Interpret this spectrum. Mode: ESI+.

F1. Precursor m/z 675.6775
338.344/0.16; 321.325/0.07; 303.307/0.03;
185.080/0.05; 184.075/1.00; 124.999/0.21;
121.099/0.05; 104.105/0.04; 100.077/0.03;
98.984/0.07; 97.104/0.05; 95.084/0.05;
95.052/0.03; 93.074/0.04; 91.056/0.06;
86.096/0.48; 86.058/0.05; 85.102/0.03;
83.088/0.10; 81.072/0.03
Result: Tentative formulas, best first: C44H87N2O2+ (score 0.68, explains 71%). Assuming C44H87N2O2+: assigned ions: 338.344 C22H44NO+, 321.325 C21H41N2+, 121.099 C4H13N2O2+, 95.084 C7H11+, 91.056 C7H7+, 86.096 C5H12N+, 86.058 C4H8NO+, 83.088 C6H11+. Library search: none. RT 290 s.

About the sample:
Sample origin: Mus musculus
Mass spectrometer: maXis
Health: uninfected control
Material: heart tissue
Title: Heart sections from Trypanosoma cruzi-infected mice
